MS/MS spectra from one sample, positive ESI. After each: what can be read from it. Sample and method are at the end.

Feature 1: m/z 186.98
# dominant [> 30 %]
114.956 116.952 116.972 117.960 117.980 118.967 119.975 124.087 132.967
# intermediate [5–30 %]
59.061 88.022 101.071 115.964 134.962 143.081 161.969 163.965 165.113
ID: Reads as inorganic or metal-containing ion. RT 21.6 min.

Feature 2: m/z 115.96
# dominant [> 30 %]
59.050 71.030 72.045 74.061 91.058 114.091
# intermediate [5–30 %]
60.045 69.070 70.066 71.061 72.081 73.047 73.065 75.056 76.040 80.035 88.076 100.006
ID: No formula scored well. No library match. RT 21.6 min.

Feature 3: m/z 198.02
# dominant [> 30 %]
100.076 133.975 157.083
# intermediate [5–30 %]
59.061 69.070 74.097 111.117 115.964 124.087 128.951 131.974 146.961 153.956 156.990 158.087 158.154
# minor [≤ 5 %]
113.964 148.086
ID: Reads as inorganic or metal-containing ion. RT 21.7 min.

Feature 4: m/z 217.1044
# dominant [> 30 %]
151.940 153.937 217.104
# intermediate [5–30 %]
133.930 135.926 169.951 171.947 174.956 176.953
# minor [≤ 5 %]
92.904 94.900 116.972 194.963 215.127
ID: Reads as inorganic or metal-containing ion. RT 21.7 min.

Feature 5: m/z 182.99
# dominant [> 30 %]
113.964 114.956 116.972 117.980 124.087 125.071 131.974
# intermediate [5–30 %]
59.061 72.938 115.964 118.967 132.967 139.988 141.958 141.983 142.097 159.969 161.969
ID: Reads as inorganic or metal-containing ion. RT 21.7 min.

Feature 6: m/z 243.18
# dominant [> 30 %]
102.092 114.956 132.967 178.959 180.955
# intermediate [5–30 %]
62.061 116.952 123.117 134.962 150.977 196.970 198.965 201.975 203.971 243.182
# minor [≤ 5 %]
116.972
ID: Small ions: 102.092 C5H12NO+, 62.061 C2H8NO+. No formula scored well. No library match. RT 21.7 min.

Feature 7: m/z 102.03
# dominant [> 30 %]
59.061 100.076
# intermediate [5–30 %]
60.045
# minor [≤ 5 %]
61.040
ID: No formula scored well. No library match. RT 21.7 min.

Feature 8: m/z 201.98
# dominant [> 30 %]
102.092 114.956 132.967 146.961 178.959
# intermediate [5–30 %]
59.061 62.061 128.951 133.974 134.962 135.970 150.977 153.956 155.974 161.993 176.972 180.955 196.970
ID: Reads as inorganic or metal-containing ion. RT 21.7 min.

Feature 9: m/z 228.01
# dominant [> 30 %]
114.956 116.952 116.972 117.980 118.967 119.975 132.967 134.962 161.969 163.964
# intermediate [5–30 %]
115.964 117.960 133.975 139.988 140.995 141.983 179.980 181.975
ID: Reads as inorganic or metal-containing ion. RT 21.7 min.

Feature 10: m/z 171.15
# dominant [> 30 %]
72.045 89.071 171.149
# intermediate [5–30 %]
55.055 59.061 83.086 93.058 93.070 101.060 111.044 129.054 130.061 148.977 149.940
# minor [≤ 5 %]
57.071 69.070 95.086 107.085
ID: Small ions: 95.086 C7H11+, 89.071 C3H9N2O+, 83.086 C6H11+, 72.045 C3H6NO+, 69.070 C5H9+, 59.061 C2H7N2+, 57.071 C4H9+, 55.055 C4H7+. No formula scored well. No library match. RT 21.7 min.

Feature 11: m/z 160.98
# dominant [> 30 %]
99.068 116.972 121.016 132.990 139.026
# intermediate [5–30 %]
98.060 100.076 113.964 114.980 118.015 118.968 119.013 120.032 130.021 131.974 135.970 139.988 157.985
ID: No formula scored well. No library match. RT 21.7 min.

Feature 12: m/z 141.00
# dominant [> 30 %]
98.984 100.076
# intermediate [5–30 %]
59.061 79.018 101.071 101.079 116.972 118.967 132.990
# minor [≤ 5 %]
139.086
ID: Small ions: 79.018 C5H3O+. No formula scored well. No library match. RT 21.7 min.

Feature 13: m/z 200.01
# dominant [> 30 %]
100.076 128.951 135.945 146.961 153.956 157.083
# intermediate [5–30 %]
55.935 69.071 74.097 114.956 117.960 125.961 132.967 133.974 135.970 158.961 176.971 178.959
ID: Reads as inorganic or metal-containing ion. RT 21.8 min.

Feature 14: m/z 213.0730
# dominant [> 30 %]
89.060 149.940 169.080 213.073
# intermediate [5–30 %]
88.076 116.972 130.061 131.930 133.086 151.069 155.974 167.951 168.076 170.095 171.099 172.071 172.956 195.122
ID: Small ions: 89.060 C4H9O2+. No formula scored well. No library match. RT 21.8 min.

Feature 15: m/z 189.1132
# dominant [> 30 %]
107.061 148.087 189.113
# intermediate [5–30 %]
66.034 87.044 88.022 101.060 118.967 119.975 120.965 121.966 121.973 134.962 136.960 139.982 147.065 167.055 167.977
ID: Small ions: 107.061 C6H7N2+, 101.060 C5H9O2+, 87.044 C4H7O2+, 66.034 C4H4N+. No formula scored well. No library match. RT 21.8 min.

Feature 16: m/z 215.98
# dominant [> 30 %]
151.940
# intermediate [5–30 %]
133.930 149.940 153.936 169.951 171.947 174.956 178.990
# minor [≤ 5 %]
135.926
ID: Reads as inorganic or metal-containing ion. RT 21.8 min.

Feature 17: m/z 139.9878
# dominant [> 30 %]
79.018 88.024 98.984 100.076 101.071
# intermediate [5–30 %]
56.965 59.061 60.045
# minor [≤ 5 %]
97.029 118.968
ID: No formula scored well. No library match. RT 21.8 min.

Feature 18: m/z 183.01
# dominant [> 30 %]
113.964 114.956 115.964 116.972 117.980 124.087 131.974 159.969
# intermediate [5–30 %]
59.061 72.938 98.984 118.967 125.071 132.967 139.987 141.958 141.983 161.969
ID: Reads as inorganic or metal-containing ion. RT 21.8 min.

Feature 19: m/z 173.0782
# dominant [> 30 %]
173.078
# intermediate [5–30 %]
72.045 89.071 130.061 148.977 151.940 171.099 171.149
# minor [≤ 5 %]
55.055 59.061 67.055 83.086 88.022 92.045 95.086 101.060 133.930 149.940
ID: Small ions: 101.060 C5H9O2+. No formula scored well. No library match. RT 21.8 min.

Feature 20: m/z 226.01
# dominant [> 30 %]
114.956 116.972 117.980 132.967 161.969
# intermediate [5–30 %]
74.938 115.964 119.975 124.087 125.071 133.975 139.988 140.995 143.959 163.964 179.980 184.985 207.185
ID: Reads as inorganic or metal-containing ion. RT 21.9 min.

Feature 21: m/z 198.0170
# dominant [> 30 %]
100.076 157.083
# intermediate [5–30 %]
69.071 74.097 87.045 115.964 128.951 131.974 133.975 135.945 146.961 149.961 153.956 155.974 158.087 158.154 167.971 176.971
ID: Reads as inorganic or metal-containing ion. RT 21.9 min.

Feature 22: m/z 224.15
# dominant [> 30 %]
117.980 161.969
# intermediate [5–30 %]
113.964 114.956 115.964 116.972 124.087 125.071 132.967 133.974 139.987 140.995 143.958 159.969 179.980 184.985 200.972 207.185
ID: Small ions: 124.087 C6H10N3+. No formula scored well. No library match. RT 21.9 min.

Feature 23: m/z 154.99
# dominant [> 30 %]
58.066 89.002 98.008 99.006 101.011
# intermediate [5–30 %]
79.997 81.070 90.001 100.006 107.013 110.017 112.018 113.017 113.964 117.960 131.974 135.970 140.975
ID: No formula scored well. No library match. RT 21.9 min.

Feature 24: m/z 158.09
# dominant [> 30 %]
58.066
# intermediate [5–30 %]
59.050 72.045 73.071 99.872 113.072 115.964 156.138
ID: Small ions: 59.050 C3H7O+, 58.066 C3H8N+. No formula scored well. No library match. RT 21.9 min.

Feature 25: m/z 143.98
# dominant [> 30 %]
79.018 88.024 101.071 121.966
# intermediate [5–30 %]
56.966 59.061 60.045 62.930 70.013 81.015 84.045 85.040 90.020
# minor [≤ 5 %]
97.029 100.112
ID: No formula scored well. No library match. RT 21.9 min.

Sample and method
Organism: Streptomyces griseoflavus
Mass spectrometer: Q Exactive
Preparation in this study: LC-purified hormaomycin analysed on a Q Exactive mass spectrometer.
Sample: strain: W384; material: hormaomycin (LC purified); run type: standard; method: Q Exactive
Title: hormaomycin (Streptomyces griseoflavus W384)
